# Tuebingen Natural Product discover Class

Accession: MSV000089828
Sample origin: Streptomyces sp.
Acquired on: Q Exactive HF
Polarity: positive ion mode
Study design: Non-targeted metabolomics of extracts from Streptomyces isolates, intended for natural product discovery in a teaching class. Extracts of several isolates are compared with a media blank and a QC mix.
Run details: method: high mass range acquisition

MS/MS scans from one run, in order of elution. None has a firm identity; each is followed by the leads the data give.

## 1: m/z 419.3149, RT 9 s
57.0705 ... 494 <C4H9+>
71.0860 ... 1000 <C5H11+>
85.1015 ... 491 <C6H13+>
149.0233 ... 780 <C8H5O3+>
194.9003 ... 39
219.0053 ... 174
303.3283 ... 92
Call: Ion C26H43O4+, likely [M+H]+ of C26H42O4; structure open.
Possible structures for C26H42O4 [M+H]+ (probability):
- Diisononyl phthalate, CC(C)CCCCCCOC(=O)c1ccccc1C(=O)OCCCCCCC(C)C 0.30
- Bis(3,5,5-trimethylhexyl) phthalate, CC(CCOC(=O)c1ccccc1C(=O)OCCC(C)CC(C)(C)C)CC(C)(C)C 0.05
- bis(2,4-dimethylheptyl) benzene-1,2-dicarboxylate, CCCC(C)CC(C)COC(=O)c1ccccc1C(=O)OCC(C)CC(C)CCC 0.03
- not listed 0.62

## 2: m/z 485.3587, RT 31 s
61.0384 ... 39
102.0916 ... 1000 <C5H12NO+>
123.1165 ... 111 <C9H15+>
128.0848 ... 42
184.1691 ... 62 <C11H22NO+>
219.0059 ... 246
300.0628 ... 49
302.1955 ... 99
303.3244 ... 86
333.0570 ... 63
485.3580 ... 311 <C26H49N2O6+ (precursor)>
Call: [M+H]+ of C26H48N2O6; best candidate, uncertain: CC1(C)CC(OC(=O)CCC(=O)OC2CC(C)(C)N(CCO)C(C)(C)C2)CC(C)(C)N1CCO.
Possible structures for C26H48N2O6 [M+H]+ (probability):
- CC1(C)CC(OC(=O)CCC(=O)OC2CC(C)(C)N(CCO)C(C)(C)C2)CC(C)(C)N1CCO 0.69
- CCON1C(C)(C)CC(OC(=O)CCC(=O)OC2CC(C)(C)N(OCC)C(C)(C)C2)CC1(C)C 0.04
- not listed 0.27

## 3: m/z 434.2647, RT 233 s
57.0705 ... 128 <C4H9+>
85.0652 ... 112 <C5H9O+>
94.0655 ... 152 <C6H8N+>
95.0494 ... 51 <C6H7O+>
102.0914 ... 31
111.0919 ... 155 <C6H11N2+>
112.0758 ... 537 <C6H10NO+>
129.1022 ... 103 <C6H13N2O+>
178.1224 ... 180 <C11H16NO+>
195.1490 ... 332 <C11H19N2O+>
196.1330 ... 284 <C11H18NO2+>
213.1595 ... 1000 <C11H21N2O2+>
214.0854 ... 58
279.2063 ... 278 <C16H27N2O2+ (C7H9NO3 lost)>
297.2168 ... 265 <C16H29N2O3+ (C7H7NO2 lost)>
Call: Ion C23H36N3O5+, likely [M+H]+ of C23H35N3O5; structure open.

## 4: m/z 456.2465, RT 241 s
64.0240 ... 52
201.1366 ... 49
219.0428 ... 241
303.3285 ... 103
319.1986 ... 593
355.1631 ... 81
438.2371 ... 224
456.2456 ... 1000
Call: Ion formula C23H35N3NaO5+; adduct and structure open. Another ion of the same compound would help confirm this.

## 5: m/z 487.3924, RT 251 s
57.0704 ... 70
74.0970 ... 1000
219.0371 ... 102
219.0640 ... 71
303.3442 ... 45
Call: Low-mass fragments fit 74.0970 C4H12N+, 57.0704 C4H9+. Formula candidates: C27H55N2O3S+ (53% of fragment height). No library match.

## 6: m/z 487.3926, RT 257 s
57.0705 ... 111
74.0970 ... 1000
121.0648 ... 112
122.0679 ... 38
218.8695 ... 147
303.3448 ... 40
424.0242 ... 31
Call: Low-mass fragments fit 121.0648 C8H9O+, 74.0970 C4H12N+. Formula candidates: C27H55N2O3S+ (51% of fragment height). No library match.

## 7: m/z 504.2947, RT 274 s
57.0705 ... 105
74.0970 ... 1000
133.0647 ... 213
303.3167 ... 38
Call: Low-mass fragments fit 133.0647 C9H9O+, 74.0970 C4H12N+. Formula candidates: C28H42NO7+ (64% of fragment height). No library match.

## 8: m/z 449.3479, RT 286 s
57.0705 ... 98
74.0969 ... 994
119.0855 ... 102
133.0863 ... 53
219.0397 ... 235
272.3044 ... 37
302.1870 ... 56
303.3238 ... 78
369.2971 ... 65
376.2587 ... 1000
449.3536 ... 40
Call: Low-mass fragments fit 133.0863 C6H13O3+, 119.0855 C9H11+, 74.0969 C4H12N+. No confident formula. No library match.

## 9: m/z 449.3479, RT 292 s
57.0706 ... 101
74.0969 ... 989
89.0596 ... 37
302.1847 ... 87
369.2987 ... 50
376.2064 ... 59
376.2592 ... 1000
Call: Low-mass fragments fit 74.0969 C4H12N+. Formula candidates: C25H45N4O3+ (64% of fragment height). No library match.

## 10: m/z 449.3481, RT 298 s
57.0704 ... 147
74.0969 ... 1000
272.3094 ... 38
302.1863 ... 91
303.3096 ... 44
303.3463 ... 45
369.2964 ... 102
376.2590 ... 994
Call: Formula candidates: C25H45N4O3+ (66% of fragment height). If right, neutral C25H44N4O3, [M+H]+. Assuming C25H45N4O3+: main product ions: 376.2590 C21H34N3O3+, 74.0969 C4H12N+, 57.0704 C4H9+. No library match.

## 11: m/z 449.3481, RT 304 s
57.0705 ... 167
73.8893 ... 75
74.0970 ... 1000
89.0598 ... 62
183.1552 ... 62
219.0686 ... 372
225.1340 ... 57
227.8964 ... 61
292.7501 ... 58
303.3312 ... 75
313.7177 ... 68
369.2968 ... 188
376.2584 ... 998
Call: Low-mass fragments fit 89.0598 C4H9O2+, 74.0970 C4H12N+. No confident formula. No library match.

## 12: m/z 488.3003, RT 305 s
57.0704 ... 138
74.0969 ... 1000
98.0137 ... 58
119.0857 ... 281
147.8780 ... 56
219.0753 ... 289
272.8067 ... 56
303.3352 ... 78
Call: Low-mass fragments fit 119.0857 C9H11+, 74.0969 C4H12N+, 57.0704 C4H9+. No confident formula. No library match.

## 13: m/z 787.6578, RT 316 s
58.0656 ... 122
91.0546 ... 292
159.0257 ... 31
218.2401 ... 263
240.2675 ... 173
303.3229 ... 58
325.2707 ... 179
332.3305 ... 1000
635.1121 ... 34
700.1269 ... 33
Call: Low-mass fragments fit 91.0546 C7H7+, 58.0656 C3H8N+. Commonly read as 91.0546 (benzyl or tropylium), though other structures fit. No confident formula. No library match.

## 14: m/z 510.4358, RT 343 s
57.0705 ... 394 <C4H9+>
58.0736 ... 41
59.0497 ... 65 <C3H7O+>
71.0860 ... 423 <C5H11+>
72.0893 ... 44
73.0651 ... 38
74.0967 ... 31
85.1017 ... 247 <C6H13+>
86.0603 ... 49
87.0443 ... 33
89.0601 ... 1000
90.0637 ... 83
113.1327 ... 44 <C8H17+>
133.0858 ... 468
177.1117 ... 114
219.0574 ... 93
219.0822 ... 37
283.1754 ... 99 <C12H27O7+>
297.2528 ... 85
325.2841 ... 102
465.3751 ... 42
Call: [M+NH4]+ of C27H56O7; a weak lead is CCCCCCCCCCCCCCCOCCOCCOCCOCCOCCOCCO or something close to it. Likely class: Organooxygen compounds.
Possible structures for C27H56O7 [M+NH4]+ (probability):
- CCCCCCCCCCCCCCCOCCOCCOCCOCCOCCOCCO 0.63
- not listed 0.37

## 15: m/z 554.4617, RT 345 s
57.0705 ... 394 <C4H9+>
71.0861 ... 383 <C5H11+>
73.0653 ... 52 <C4H9O+>
83.0860 ... 33
85.1016 ... 249 <C6H13+>
87.0443 ... 53 <C4H7O2+>
89.0601 ... 1000
99.1171 ... 58 <C7H15+>
111.1166 ... 36
117.0911 ... 39
127.1480 ... 35
133.0859 ... 561
177.1116 ... 148
183.2105 ... 49 <C13H27+>
327.2009 ... 43 <C14H31O8+>
509.4042 ... 31
Call: [M+NH4]+ of C29H60O8; a weak lead is CCCCCCCCCCCCCCCOCCOCCOCCOCCOCCOCCOCCO or something close to it. Likely class: Organooxygen compounds.
Possible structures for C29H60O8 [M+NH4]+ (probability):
- CCCCCCCCCCCCCCCOCCOCCOCCOCCOCCOCCOCCO 0.64
- not listed 0.36

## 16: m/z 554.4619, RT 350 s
57.0705 ... 234 <C4H9+>
71.0861 ... 260 <C5H11+>
73.0652 ... 59 <C4H9O+>
74.0969 ... 116
85.1014 ... 137 <C6H13+>
89.0601 ... 1000
126.0904 ... 46
133.0861 ... 469
177.1121 ... 147
186.8015 ... 53
218.9131 ... 298
327.2005 ... 69
422.7332 ... 49
Call: [M+NH4]+ of C29H60O8; a weak lead is CCCCCCCCCCCCCCCOCCOCCOCCOCCOCCOCCOCCO or something close to it. Likely class: Organooxygen compounds.
Possible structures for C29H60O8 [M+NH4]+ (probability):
- CCCCCCCCCCCCCCCOCCOCCOCCOCCOCCOCCOCCO 0.62
- not listed 0.38
